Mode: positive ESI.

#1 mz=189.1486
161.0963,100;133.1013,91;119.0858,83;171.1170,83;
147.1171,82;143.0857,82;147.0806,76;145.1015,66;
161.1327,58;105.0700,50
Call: No confident formula. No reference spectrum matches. Elutes at 964 s.

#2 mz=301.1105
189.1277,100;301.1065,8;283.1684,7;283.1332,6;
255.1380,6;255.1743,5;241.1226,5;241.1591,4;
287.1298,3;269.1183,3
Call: Ranked ion formulas (unconfirmed): C15H17N4OS+ (score 0.25, explains 64%). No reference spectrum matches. Elutes at 924 s.

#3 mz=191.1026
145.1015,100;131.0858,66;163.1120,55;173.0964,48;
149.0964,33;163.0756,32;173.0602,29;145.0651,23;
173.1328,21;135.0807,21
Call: Best ion formula, uncertain: C7H15N2O4+. Another ion of the same compound would help confirm this. Elutes at 837 s.

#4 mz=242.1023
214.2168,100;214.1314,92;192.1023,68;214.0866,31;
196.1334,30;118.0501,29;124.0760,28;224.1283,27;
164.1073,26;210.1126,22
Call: The ion is C11H16NO5+. This scan alone may not settle the call. Elutes at 801 s.

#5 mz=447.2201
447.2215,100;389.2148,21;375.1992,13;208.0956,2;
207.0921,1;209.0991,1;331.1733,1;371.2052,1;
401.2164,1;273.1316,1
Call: Likely formula C19H36O10 ([M+Na]+, ion C19H36NaO10+). This scan alone may not settle the call. (p = 0.79). Elutes at 940 s.
Possible structures for C19H36O10 [M+Na]+ (probability): C=COCCOCCOCCOCCOCCOCCOCCOCCC(=O)O 0.20; none of these 0.80
Fragment ions: 331.1733 C14H28NaO7+ loss of C5H8O3; 375.1992 C16H32NaO8+ loss of C3H4O2; 389.2148 C17H34NaO8+ loss of C2H2O2; 447.2215 C19H36NaO10+ (precursor)

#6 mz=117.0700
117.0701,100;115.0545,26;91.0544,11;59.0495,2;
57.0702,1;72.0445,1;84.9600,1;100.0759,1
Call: The ion is C9H9+. Elutes at 943 s.

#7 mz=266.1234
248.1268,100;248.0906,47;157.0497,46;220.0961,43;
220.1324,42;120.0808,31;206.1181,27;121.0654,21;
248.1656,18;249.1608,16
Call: Best ion formula, uncertain: C10H20NO7+. The call may need more than this one scan. Elutes at 788 s.

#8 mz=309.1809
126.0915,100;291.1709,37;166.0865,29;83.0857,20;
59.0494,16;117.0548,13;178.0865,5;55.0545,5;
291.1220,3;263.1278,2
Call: The ion is C16H25N2O4+. This scan alone may not settle the call. (p = 0.90). Elutes at 865 s.
Fragment ions: 55.0545 C4H7+; 59.0494 C3H7O+; 83.0857 C6H11+; 117.0548 C5H9O3+ loss of C11H16N2O; 126.0915 C7H12NO+ loss of C9H13NO3; 166.0865 C9H12NO2+ loss of C7H13NO2; 178.0865 C10H12NO2+ loss of C6H13NO2; 291.1709 C16H23N2O3+ loss of H2O

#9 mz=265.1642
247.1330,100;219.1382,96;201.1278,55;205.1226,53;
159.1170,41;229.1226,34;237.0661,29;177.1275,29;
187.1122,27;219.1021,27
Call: Fragments with one fitting formula: 159.1170 C12H15+. No confident formula. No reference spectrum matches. Elutes at 877 s.

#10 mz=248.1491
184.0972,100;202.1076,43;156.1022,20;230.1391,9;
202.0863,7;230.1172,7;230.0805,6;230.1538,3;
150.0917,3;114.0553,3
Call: Likely formula C11H21NO5 ([M+H]+, ion C11H22NO5+). (p = 0.86). Elutes at 783 s.
Fragment ions: 156.1022 C8H14NO2+ loss of C3H8O3; 184.0972 C9H14NO3+ loss of C2H8O2; 202.1076 C9H16NO4+ loss of C2H6O; 230.1391 C11H20NO4+ loss of H2O

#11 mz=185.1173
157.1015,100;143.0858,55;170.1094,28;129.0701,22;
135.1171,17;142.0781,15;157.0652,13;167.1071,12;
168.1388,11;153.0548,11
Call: Likely formula C10H16O3 ([M+H]+, ion C10H17O3+). Elutes at 927 s.

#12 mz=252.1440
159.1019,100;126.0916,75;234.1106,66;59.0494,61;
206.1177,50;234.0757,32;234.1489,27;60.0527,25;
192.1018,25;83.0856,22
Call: Ranked ion formulas (unconfirmed): C10H22NO6+ (score 0.71, explains 44%). If C10H22NO6+: assigned ions: 159.1019 C8H15O3+, 126.0916 C7H12NO+, 83.0856 C6H11+, 59.0494 C3H7O+. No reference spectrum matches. Elutes at 833 s.

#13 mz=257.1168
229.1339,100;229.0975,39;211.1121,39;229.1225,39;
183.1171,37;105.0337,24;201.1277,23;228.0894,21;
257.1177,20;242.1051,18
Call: The ion is C16H17O3+. (p = 0.99). Elutes at 951 s.
Fragment ions: 105.0337 C7H5O+ loss of C9H12O2; 183.1171 C14H15+ loss of C2H2O3; 201.1277 C14H17O+ loss of C2O2; 211.1121 C15H15O+ loss of CH2O2; 229.1225 C15H17O2+ loss of CO; 257.1177 C16H17O3+ (precursor)

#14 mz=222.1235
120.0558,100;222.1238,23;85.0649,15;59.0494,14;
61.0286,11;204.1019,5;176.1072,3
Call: Likely formula C11H15N3O2 ([M+H]+, ion C11H16N3O2+). (p = 0.89). Elutes at 823 s.
Fragment ions: 59.0494 C3H7O+ loss of C8H9N3O; 61.0286 C2H5O2+ loss of C9H11N3; 85.0649 C5H9O+ loss of C6H7N3O; 120.0558 C6H6N3+ loss of C5H10O2; 222.1238 C11H16N3O2+ (precursor)

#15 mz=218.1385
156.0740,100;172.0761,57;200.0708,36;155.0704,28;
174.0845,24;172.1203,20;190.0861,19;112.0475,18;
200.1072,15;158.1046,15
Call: Best ion formula, uncertain: C10H20NO4+. Another ion of the same compound would help confirm this. Elutes at 833 s.

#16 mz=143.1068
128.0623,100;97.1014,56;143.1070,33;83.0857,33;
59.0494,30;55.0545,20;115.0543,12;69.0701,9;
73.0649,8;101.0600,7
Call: Likely formula C8H14O2 ([M+H]+, ion C8H15O2+). (p = 0.73). Elutes at 844 s.
Fragment ions: 55.0545 C4H7+ loss of C4H8O2; 59.0494 C3H7O+ loss of C5H8O; 69.0701 C5H9+ loss of C3H6O2; 73.0649 C4H9O+ loss of C4H6O; 83.0857 C6H11+ loss of C2H4O2; 97.1014 C7H13+ loss of CH2O2; 101.0600 C5H9O2+ loss of C3H6; 143.1070 C8H15O2+ (precursor)

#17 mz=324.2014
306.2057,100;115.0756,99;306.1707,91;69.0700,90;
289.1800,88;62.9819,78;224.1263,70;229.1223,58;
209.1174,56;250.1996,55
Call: Best ion formula, uncertain: C14H30NO7+. The call may need more than this one scan. (p = 0.68). Elutes at 951 s.
Fragment ions: 69.0700 C5H9+; 115.0756 C6H11O2+; 209.1174 C12H17O3+ loss of C2H13NO4

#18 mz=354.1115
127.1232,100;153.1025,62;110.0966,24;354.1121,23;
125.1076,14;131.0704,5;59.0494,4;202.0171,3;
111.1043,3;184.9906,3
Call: Fragments with one fitting formula: 127.1232 C7H15N2+, 125.1076 C7H13N2+, 110.0966 C7H12N+. Ranked ion formulas (unconfirmed): C15H20N3O5S+ (score 0.49, explains 100%); C18H17ClN5O+ (score 0.17, explains 94%). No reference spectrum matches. Elutes at 900 s.

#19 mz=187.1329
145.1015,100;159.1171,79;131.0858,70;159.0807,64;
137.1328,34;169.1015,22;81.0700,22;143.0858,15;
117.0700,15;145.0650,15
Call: Best ion formula, uncertain: C10H19O3+. Another ion of the same compound would help confirm this. Elutes at 914 s.

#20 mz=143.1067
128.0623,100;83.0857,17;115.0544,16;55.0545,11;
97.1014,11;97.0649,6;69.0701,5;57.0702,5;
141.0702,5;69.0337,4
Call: Likely formula C8H14O2 ([M+H]+, ion C8H15O2+). Elutes at 886 s.

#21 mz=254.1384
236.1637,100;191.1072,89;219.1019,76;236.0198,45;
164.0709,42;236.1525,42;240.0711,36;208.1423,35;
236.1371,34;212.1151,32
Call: Best ion formula, uncertain: C13H20NO4+. Elutes at 947 s.

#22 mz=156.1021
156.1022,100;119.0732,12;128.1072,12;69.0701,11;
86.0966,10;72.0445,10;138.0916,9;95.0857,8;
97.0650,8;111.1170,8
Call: [M+H]+ of C8H13NO2, probably Bemegride, CCC1(C)CC(=O)NC(=O)C1. (p = 0.77). Elutes at 789 s.
Possible structures for C8H13NO2 [M+H]+ (probability): Bemegride, CCC1(C)CC(=O)NC(=O)C1 0.77; none of these 0.23
Fragment ions: 69.0701 C5H9+ loss of C3H5NO2; 72.0445 C3H6NO+ loss of C5H8O; 86.0966 C5H12N+ loss of C3H2O2; 95.0857 C7H11+ loss of CH3NO2; 97.0650 C6H9O+ loss of C2H5NO; 119.0732 C8H9N+•; 128.1072 C7H14NO+ loss of CO; 138.0916 C8H12NO+ loss of H2O; 156.1022 C8H14NO2+ (precursor)

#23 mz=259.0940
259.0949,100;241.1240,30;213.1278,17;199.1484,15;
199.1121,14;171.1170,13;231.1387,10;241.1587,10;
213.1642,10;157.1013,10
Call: Likely formula C13H16O4 ([M+Na]+, ion C13H16NaO4+). Elutes at 949 s.

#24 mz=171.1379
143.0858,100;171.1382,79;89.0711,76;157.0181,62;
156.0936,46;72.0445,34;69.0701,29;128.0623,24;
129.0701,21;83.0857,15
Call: The ion is C10H19O2+. Possibly formed in the source. Elutes at 976 s.

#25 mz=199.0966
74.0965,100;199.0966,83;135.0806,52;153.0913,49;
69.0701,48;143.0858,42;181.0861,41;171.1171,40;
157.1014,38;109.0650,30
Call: Mass differences fit H2O to 181.0861, CH2O2 to 153.0913, CH2O2 + H2O to 135.0806. Fragments with one fitting formula: 69.0701 C5H9+. No confident formula. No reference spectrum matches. Elutes at 779 s.

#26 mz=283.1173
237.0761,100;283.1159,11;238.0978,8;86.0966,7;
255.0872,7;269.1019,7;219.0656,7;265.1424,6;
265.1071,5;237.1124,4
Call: Likely formula C14H18O6 ([M+H]+, ion C14H19O6+). (p = 0.83). Elutes at 789 s.
Fragment ions: 219.0656 C12H11O4+ loss of C2H8O2; 237.0761 C12H13O5+ loss of C2H6O; 237.1124 C13H17O4+ loss of CH2O2; 255.0872 C12H15O6+ loss of C2H4; 265.1071 C14H17O5+ loss of H2O; 269.1019 C13H17O6+ loss of CH2; 283.1159 C14H19O6+ (precursor)

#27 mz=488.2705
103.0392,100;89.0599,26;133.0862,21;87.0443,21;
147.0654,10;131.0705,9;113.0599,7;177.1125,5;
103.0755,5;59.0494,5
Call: Likely formula C20H38O12 ([M+NH4]+, ion C20H42NO12+). (p = 0.89). Elutes at 783 s.
Possible structures for C20H38O12 [M+NH4]+ (probability): CCOC(=O)COCCOCCOCCOCCOCCOCCOCCOCC(=O)O (in silico) 0.15; COC(=O)CCOCCOCCOCCOCCOCCOCCOCCOCC(=O)O 0.13; COC(=O)COCCOCCOCCOCCOCCOCCOCCOCC(=O)OC 0.04; CC(=O)OCCOCCOCCOCCOCCOCCOCCOCCOCC(=O)O 0.03; none of these 0.65
Fragment ions: 59.0494 C3H7O+; 87.0443 C4H7O2+; 89.0599 C4H9O2+; 103.0392 C4H7O3+; 103.0755 C5H11O2+; 113.0599 C6H9O2+; 131.0705 C6H11O3+; 133.0862 C6H13O3+; 147.0654 C6H11O4+; 177.1125 C8H17O4+

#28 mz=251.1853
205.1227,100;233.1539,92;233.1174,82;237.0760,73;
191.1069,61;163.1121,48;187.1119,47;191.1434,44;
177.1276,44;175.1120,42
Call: Best ion formula, uncertain: C12H27O5+. Some main peaks are unassigned, so the spectrum may be mixed. Elutes at 875 s.

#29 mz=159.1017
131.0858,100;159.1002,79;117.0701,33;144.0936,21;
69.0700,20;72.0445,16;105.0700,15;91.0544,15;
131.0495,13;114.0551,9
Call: Likely formula C8H14O3 ([M+H]+, ion C8H15O3+). Elutes at 799 s.

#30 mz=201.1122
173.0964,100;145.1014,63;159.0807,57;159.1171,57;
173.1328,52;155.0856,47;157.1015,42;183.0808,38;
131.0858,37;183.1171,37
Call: Likely formula C10H16O4 ([M+H]+, ion C10H17O4+). Elutes at 843 s.

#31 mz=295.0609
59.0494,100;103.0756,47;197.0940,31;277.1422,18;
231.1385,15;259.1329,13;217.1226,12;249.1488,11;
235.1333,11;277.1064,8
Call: Fragments with one fitting formula: 59.0494 C3H7O+. No confident formula. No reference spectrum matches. Elutes at 855 s.

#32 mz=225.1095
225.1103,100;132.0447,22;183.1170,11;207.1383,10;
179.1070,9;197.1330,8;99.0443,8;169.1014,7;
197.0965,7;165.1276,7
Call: Best ion formula, uncertain: C10H18NaO4+. The call may need more than this one scan. Elutes at 944 s.

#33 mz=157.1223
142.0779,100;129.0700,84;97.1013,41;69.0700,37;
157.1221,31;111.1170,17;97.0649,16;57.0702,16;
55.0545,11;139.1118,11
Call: Likely formula C9H16O2 ([M+H]+, ion C9H17O2+). Elutes at 951 s.

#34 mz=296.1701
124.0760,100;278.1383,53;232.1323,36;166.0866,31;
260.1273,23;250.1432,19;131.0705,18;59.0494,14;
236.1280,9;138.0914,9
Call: Fragments with one fitting formula: 59.0494 C3H7O+. No confident formula. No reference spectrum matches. Elutes at 818 s.

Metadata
Mass spectrometer: Q Exactive HF
Preparation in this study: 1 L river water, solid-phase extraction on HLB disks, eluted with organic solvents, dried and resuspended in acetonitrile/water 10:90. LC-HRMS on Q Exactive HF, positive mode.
Method: LC-HRMS Q Exactive HF, positive mode
Extract: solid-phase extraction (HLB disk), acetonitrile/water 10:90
Material: river surface water
Setting: river, Luxembourg monitoring
Study: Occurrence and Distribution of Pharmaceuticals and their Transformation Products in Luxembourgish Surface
